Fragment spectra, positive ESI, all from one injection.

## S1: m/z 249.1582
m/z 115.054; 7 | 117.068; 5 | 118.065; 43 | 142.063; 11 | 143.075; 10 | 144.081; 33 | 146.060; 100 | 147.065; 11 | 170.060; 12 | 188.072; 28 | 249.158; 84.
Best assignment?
Tentative composition C12H22N2NaO2+. This ion alone may not settle the call. Eluted at 97 s.

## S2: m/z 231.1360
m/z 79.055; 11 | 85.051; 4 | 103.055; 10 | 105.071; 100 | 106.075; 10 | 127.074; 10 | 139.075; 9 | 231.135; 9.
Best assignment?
C11H15N6+; most likely C11H14N6 as [M+H]+. No structure assigned. (p = 0.79). Eluted at 211 s.
Candidates for C11H14N6 [M+H]+, with the chance of each: 0.50 2-N-[(2-methylphenyl)methyl]-1,3,5-triazine-2,4,6-triamine, Cc1ccccc1CNc1nc(N)nc(N)n1; 0.04 2-N-[(4-methylphenyl)methyl]-1,3,5-triazine-2,4,6-triamine, Cc1ccc(CNc2nc(N)nc(N)n2)cc1; 0.46 none of these
Peaks: m/z 79.055 C6H7+; m/z 231.135 C11H15N6+ precursor

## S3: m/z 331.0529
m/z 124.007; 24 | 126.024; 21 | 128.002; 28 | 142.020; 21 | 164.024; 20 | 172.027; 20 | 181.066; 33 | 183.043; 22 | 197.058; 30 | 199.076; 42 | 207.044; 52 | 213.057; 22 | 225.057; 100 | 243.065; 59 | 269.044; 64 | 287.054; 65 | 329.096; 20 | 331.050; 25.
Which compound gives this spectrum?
Reads as calcium adduct ion (CaC12H19O6S+). (p = 0.72). Eluted at 19 s.

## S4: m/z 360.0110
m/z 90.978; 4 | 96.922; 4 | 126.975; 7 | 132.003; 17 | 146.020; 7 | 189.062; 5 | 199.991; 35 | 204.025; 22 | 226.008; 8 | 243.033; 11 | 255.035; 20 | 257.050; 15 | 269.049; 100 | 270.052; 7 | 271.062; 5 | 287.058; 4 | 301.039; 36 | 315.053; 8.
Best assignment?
Reads as inorganic or metal-containing ion. This scan alone may not settle the call. (p = 0.78). Eluted at 13 s.

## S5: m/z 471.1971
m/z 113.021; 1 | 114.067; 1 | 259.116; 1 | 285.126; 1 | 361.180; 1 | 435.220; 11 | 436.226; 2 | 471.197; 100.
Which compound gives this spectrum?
Mass differences fit HCl to 435.220. Low-mass fragments fit 114.067 C4H8N3O+. No formula scored well. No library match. Eluted at 228 s.

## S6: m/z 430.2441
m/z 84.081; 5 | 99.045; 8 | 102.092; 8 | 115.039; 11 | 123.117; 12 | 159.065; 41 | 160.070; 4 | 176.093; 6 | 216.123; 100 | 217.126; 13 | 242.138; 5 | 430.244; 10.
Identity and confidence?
Likely COC(=O)CCC(=O)OCCN1C(C)(C)CC(OC(=O)CCC(=O)OC)CC1(C)C (C21H35NO8, [M+H]+). (p = 0.78). Eluted at 239 s.
Candidates for C21H35NO8 [M+H]+, with the chance of each: 0.78 COC(=O)CCC(=O)OCCN1C(C)(C)CC(OC(=O)CCC(=O)OC)CC1(C)C; 0.22 none of these
Peaks: m/z 84.081 C5H10N+ tetrahydropyridinium (piperidine type); m/z 99.045 C5H7O2+; m/z 102.092 C5H12NO+; m/z 115.039 C5H7O3+ from *C(=O)CCC(=O)OC; m/z 123.117 C9H15+; m/z 159.065 C7H11O4+ from *CCOC(=O)CCC(=O)OC; m/z 176.093 C7H14NO4+; m/z 216.123 C10H18NO4+; m/z 430.244 C21H36NO8+ precursor

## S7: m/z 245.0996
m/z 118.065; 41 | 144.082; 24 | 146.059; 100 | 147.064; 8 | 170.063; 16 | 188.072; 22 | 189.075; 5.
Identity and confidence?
Low-mass fragments fit 118.065 C8H8N+. No formula scored well. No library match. Eluted at 94 s.

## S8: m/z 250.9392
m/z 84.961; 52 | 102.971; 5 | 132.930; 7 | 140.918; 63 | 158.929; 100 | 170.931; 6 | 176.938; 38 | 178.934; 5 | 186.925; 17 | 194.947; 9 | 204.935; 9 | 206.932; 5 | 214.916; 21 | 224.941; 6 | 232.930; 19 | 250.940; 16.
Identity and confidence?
Reads as inorganic or metal-containing ion. (p = 0.80). Eluted at 13 s.

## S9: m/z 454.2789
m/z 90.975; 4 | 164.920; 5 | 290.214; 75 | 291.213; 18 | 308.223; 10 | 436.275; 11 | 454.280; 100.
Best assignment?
Tentative composition C24H40NO7+. This scan alone may not settle the call. Eluted at 271 s.

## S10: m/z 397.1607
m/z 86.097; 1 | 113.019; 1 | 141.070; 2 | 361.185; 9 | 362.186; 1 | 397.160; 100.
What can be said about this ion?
Mass differences fit HCl to 361.185. Low-mass fragments fit 141.070 C11H9+, 86.097 C5H12N+. No formula scored well. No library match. Eluted at 223 s.

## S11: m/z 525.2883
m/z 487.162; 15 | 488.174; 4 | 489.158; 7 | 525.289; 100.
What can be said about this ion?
Tentative composition C22H46NaO12+. This ion alone may not settle the call. Eluted at 228 s.

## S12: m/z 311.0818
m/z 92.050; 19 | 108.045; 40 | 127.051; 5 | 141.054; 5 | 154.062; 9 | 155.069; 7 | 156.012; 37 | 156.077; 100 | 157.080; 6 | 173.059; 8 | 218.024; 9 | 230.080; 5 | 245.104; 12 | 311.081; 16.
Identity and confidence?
Likely Sulfadimethoxine, COc1cc(NS(=O)(=O)c2ccc(N)cc2)nc(OC)n1 (C12H14N4O4S, [M+H]+). (p = 0.79). Eluted at 267 s.
Candidates for C12H14N4O4S [M+H]+, with the chance of each: 0.79 Sulfadimethoxine, COc1cc(NS(=O)(=O)c2ccc(N)cc2)nc(OC)n1; 0.09 sulphamoprine, COc1cc(OC)nc(NS(=O)(=O)c2ccc(N)cc2)n1; 0.05 Sulfadoxine, COc1ncnc(NS(=O)(=O)c2ccc(N)cc2)c1OC; 0.07 none of these
Peaks: m/z 92.050 C6H6N+ from *c1ccc(N)cc1; m/z 108.045 C6H6NO+; m/z 127.051 C5H7N2O2+; m/z 154.062 C6H8N3O2+ from *Nc1cc(OC)nc(OC)n1; m/z 156.012 C6H6NO2S+ from *S(=O)(=O)c1ccc(N)cc1; m/z 156.077 C6H10N3O2+ from *Nc1cc(OC)nc(OC)n1; m/z 218.024 C6H8N3O4S+ from *S(=O)(=O)Nc1cc(OC)nc(OC)n1; m/z 245.104 C12H13N4O2+ (H2O2S lost); m/z 311.081 C12H15N4O4S+ precursor

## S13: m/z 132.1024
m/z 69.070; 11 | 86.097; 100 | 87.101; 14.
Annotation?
[M+H]+ of C6H13NO2; a weak lead is Leucine, CC(C)CC(N)C(=O)O or something close to it. Class: Carboxylic acids and derivatives. (p = 0.56). Eluted at 22 s.
Candidates for C6H13NO2 [M+H]+, with the chance of each: 0.56 Leucine, CC(C)CC(N)C(=O)O; 0.08 Isoleucine, CCC(C)C(N)C(=O)O; 0.36 none of these
Peaks: m/z 69.070 C5H9+ (CH5NO2 lost); m/z 86.097 C5H12N+ (CH2O2 lost)

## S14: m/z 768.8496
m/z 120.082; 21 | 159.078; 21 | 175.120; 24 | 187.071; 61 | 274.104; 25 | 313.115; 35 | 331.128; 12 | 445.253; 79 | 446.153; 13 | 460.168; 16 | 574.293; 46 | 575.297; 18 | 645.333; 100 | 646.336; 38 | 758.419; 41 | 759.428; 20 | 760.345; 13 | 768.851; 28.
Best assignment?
Low-mass fragments fit 159.078 C6H11N2O3+, 120.082 C8H10N+. Often a marker: 120.082 (phenylalanine immonium); isomers are possible. No formula scored well. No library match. Eluted at 223 s.

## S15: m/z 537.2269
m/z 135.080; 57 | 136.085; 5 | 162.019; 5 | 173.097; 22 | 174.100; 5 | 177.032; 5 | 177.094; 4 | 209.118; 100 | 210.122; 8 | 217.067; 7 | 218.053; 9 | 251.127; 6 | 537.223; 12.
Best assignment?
C26H37N2O8S+; most likely C26H36N2O8S as [M+H]+. No structure assigned. (p = 0.81). Eluted at 269 s.
Candidates for C26H36N2O8S [M+H]+, with the chance of each: 0.16 CC(C)(c1ccc(OCC(O)CO)cc1)c1ccc(OCC(O)CSCC(N)C(=O)NCC(=O)O)cc1 (in silico); 0.84 none of these
Peaks: m/z 135.080 C9H11O+; m/z 173.097 C12H13O+; m/z 177.094 C8H17O2S+; m/z 209.118 C12H17O3+; m/z 217.067 C4H13N2O8+; m/z 537.223 C26H37N2O8S+ precursor

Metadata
Source: Homo sapiens
Acquired on: maXis
Preparation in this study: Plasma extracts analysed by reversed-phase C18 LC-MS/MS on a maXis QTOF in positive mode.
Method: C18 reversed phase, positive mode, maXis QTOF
Material: blood plasma
Project: ONR - Human-Plasma - QTOF
MassIVE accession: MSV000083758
